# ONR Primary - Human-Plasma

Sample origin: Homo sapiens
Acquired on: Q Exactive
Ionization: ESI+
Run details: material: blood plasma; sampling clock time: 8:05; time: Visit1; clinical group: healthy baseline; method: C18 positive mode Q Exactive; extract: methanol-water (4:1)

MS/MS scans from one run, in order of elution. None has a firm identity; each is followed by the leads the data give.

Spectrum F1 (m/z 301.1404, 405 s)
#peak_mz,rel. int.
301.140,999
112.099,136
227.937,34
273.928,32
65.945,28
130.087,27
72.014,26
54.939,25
Tentative composition C16H22NaO4+. This ion alone may not settle the call.

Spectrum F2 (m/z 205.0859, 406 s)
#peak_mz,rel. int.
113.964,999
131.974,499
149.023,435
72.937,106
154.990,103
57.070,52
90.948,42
The ion is C12H13O3+. A better scan would help confirm this. Some main peaks are unassigned, so the spectrum may be mixed.

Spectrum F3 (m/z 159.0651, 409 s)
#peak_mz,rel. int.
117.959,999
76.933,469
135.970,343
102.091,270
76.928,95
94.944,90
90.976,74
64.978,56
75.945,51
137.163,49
Likely inorganic or metal-containing ion. Estimated probability 0.80.

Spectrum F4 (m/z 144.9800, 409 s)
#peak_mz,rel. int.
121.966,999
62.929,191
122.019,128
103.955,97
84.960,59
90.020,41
Likely inorganic or metal-containing ion. Estimated probability 0.80.

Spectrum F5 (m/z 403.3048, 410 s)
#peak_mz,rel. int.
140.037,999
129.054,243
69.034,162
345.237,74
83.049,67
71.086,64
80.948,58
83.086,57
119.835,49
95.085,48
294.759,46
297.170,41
Fragments with one fitting formula: 129.054 C6H9O3+, 83.086 C6H11+, 83.049 C5H7O+, 71.086 C5H11+, 69.034 C4H5O+.

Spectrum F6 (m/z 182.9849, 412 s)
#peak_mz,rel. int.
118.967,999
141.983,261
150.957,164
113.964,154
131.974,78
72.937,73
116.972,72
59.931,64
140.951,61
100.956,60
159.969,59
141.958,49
Likely inorganic or metal-containing ion. Estimated probability 0.80.

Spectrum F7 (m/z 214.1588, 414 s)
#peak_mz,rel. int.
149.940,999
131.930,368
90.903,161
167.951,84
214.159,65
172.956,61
Likely inorganic or metal-containing ion. Estimated probability 0.80.

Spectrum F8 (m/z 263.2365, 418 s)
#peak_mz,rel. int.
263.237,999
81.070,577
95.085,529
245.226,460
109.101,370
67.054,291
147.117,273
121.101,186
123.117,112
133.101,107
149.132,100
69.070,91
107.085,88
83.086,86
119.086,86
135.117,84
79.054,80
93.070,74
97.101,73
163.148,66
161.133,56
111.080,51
The ion is C18H31O+. Estimated probability 1.00.
Annotated peaks: 67.054: C5H7+ | 69.070: C5H9+ | 79.054: C6H7+ | 81.070: C6H9+ | 83.086: C6H11+ | 93.070: C7H9+ | 95.085: C7H11+ | 97.101: C7H13+ | 107.085: C8H11+ | 109.101: C8H13+ | 111.080: C7H11O+ | 119.086: C9H11+ | 121.101: C9H13+ | 123.117: C9H15+ | 133.101: C10H13+ | 135.117: C10H15+ | 147.117: C11H15+ | 149.132: C11H17+ | 161.133: C12H17+ | 163.148: C12H19+ | 245.226: C18H29+ | 263.237: precursor
